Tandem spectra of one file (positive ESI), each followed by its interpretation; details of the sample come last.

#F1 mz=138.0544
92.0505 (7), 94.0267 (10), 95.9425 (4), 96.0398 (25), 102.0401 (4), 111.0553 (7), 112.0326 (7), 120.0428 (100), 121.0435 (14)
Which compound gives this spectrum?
Losses from the precursor: H2O to 120.0428. Tentative formulas, best first: C7H8NO2+ (43% of fragment height). The first would be C7H7NO2 as [M+H]+. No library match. Eluted at 6.0 min.

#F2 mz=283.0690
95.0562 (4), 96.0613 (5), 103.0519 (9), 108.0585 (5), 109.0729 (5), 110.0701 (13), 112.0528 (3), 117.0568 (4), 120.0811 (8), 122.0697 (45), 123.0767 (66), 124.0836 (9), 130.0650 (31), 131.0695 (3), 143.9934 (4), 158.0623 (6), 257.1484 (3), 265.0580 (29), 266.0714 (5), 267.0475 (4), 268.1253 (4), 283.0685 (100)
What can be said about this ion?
Losses from the precursor: H2O to 265.0580. Fragments with one fitting formula: 130.0650 C9H8N+. Possible markers: 130.0650 (indole methylene). Tentative formulas, best first: C13H12N2NaO4+ (74% of fragment height). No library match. Eluted at 4.7 min.

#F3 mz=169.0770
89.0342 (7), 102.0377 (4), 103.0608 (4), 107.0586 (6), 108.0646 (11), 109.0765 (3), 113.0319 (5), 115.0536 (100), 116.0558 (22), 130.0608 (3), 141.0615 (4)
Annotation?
Likely formula C11H8N2 ([M+H]+, ion C11H9N2+). This scan alone may not settle the call. Eluted at 6.5 min.

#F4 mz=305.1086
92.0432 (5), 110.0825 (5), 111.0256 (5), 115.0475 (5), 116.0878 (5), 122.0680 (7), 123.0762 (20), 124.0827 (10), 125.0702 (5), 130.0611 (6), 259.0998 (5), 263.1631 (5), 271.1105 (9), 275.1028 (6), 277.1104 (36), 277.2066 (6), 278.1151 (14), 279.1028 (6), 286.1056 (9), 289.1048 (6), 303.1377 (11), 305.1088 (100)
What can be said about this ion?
Losses from the precursor: CO to 277.1104, CH2O2 to 259.0998. Formula: undetermined. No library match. Eluted at 5.1 min.

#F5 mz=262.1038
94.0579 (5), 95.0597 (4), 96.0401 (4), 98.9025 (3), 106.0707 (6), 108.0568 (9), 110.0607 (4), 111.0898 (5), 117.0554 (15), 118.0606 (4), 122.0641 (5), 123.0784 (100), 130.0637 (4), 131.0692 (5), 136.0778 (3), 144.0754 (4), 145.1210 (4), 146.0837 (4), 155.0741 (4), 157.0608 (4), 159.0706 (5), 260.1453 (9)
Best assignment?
Tentative formulas, best first: C9H16N3O6+ (66% of fragment height). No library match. Eluted at 5.0 min.

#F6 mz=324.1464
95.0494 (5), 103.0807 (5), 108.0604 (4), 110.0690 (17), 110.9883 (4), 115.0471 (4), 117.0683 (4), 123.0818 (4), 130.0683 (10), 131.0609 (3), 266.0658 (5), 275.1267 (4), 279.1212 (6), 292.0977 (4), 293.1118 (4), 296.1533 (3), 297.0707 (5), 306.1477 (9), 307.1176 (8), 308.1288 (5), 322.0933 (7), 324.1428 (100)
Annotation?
Losses from the precursor: NH3 to 307.1176, CH3NO to 279.1212. Formula: undetermined. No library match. Eluted at 4.4 min.

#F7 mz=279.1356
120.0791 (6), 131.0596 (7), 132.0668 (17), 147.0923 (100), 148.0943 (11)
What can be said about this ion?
Losses from the precursor: C5H8O4 to 147.0923. [M+H]+ of C14H18N2O4, probably alpha-ribazole, Cc1cc2ncn(C3OC(CO)C(O)C3O)c2cc1C. Likely class: Nucleoside and nucleotide analogues. Eluted at 5.7 min.
Structure candidates for C14H18N2O4 [M+H]+, most likely first: alpha-ribazole, Cc1cc2ncn(C3OC(CO)C(O)C3O)c2cc1C (81%); not listed (19%)

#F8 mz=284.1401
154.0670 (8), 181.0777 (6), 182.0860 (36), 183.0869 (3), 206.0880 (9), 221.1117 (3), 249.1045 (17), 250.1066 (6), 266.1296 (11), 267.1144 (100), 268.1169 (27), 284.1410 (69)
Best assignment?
Losses from the precursor: H2O to 266.1296. Tentative formulas, best first: C11H23N3NaO2S+ (79% of fragment height). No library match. Eluted at 6.5 min.

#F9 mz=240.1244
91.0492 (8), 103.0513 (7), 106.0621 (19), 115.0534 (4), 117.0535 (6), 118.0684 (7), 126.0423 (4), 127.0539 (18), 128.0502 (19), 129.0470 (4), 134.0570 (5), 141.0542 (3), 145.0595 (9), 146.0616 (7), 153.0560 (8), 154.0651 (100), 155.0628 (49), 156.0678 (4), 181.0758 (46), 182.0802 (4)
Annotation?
Fragments with one fitting formula: 117.0535 C5H9O3+. Formula: undetermined. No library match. Eluted at 6.5 min.

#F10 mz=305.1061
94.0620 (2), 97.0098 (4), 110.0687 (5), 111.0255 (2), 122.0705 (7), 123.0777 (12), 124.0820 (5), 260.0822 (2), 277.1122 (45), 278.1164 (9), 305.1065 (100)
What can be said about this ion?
Tentative formulas, best first: C14H17N4O2S+ (65% of fragment height). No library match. Eluted at 5.3 min.

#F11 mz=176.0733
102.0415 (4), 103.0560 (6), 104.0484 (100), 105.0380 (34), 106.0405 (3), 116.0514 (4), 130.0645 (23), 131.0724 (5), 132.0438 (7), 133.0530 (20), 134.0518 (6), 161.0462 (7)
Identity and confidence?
Likely formula C10H9NO2 ([M+H]+, ion C10H10NO2+). Eluted at 5.6 min.

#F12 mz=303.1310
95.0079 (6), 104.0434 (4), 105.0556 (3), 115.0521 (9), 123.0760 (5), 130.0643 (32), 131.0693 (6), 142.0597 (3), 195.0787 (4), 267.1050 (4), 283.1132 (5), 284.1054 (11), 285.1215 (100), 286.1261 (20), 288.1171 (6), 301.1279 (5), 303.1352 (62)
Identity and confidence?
Tentative formulas, best first: C14H20N2NaO4+ (70% of fragment height). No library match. Eluted at 5.8 min.

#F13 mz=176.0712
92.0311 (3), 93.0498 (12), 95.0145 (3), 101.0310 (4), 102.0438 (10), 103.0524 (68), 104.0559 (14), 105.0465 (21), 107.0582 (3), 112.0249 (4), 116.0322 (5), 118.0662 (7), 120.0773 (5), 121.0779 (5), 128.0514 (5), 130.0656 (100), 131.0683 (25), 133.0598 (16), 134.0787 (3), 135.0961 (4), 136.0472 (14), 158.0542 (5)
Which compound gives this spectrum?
Losses from the precursor: CH2O2 to 130.0656. Likely formula C10H9NO2 ([M+H]+, ion C10H10NO2+). This scan alone may not settle the call. Eluted at 4.4 min.

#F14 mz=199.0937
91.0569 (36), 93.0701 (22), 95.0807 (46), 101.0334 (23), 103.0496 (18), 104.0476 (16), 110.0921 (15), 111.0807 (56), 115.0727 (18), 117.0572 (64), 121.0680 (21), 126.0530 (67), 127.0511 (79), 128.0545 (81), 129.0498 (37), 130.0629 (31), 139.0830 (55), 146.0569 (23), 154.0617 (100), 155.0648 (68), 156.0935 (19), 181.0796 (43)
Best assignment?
Formula: undetermined. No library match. Eluted at 6.2 min.

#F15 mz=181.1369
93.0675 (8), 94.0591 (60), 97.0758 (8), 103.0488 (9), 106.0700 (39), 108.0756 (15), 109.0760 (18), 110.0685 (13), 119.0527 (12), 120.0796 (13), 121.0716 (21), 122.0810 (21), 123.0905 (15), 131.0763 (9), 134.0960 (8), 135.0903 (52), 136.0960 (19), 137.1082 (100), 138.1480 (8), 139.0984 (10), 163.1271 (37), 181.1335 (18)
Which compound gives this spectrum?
Formula: undetermined. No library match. Eluted at 6.0 min.

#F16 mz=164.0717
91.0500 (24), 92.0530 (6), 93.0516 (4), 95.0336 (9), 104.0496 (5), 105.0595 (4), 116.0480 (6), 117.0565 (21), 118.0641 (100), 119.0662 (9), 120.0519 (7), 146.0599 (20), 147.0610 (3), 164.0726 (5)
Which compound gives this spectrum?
Losses from the precursor: H2O to 146.0599. Tentative formulas, best first: C9H10NO2+ (45% of fragment height). The first would be C9H9NO2 as [M+H]+. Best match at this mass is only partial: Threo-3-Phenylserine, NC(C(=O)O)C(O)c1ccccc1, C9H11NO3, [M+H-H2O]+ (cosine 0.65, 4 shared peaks). Eluted at 6.6 min.

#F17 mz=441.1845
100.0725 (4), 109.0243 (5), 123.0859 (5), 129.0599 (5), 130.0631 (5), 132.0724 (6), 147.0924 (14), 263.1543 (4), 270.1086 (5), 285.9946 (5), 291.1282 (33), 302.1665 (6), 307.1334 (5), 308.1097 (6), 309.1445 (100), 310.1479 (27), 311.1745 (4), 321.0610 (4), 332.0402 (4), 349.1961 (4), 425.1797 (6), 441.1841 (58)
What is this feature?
Formula: undetermined. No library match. Eluted at 4.7 min.

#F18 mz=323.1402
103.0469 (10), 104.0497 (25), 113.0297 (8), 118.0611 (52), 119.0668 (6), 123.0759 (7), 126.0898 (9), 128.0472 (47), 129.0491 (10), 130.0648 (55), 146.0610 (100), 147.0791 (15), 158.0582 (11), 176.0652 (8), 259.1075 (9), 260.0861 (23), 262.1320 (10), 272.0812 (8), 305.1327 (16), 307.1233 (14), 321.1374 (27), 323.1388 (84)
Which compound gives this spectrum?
Fragments with one fitting formula: 130.0648 C9H8N+, 104.0497 C7H6N+. Possible markers: 130.0648 (indole methylene). Tentative formulas, best first: C16H23N2O3S+ (87% of fragment height). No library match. Eluted at 6.3 min.

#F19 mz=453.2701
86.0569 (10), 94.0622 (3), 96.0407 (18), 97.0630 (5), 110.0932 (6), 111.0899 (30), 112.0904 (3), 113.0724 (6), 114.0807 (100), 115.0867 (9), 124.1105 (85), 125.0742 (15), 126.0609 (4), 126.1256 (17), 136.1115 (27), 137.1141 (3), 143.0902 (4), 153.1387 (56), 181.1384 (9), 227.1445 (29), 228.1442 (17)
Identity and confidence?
Fragments with one fitting formula: 153.1387 C9H17N2+, 126.1256 C8H16N+. Formula: undetermined. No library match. Eluted at 6.4 min.

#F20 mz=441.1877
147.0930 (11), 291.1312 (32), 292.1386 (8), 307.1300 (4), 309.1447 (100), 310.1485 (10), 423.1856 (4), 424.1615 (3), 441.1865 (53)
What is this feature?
Losses from the precursor: C5H8O4 to 309.1447. Tentative formulas, best first: C21H33N2O4S2+ (82% of fragment height). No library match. Eluted at 5.0 min.

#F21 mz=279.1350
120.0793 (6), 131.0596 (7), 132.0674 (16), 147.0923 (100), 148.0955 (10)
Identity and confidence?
Losses from the precursor: C5H8O4 to 147.0923. [M+H]+ of C14H18N2O4, probably alpha-ribazole, Cc1cc2ncn(C3OC(CO)C(O)C3O)c2cc1C. Likely class: Nucleoside and nucleotide analogues. Eluted at 5.5 min.
Structure candidates for C14H18N2O4 [M+H]+, most likely first: alpha-ribazole, Cc1cc2ncn(C3OC(CO)C(O)C3O)c2cc1C (81%); not listed (19%)

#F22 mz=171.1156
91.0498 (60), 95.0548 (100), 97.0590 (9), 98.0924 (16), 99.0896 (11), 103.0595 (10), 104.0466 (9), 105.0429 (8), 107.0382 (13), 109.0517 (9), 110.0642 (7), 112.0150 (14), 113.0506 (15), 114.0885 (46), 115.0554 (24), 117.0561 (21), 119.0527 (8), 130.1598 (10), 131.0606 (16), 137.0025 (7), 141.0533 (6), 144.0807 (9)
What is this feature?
Formula: undetermined. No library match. Eluted at 5.5 min.

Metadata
Sample origin: Bacillus tequilensis
Acquired on: micrOTOF-Q II
Preparation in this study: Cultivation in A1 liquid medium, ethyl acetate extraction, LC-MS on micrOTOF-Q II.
Strain: BRB-191
Extract: ethyl acetate
Medium: A1 liquid medium
Material: bacterial culture extract
Method: micrOTOF-Q II
Project: Marine Bacteria from Sao / Brazil
Accession: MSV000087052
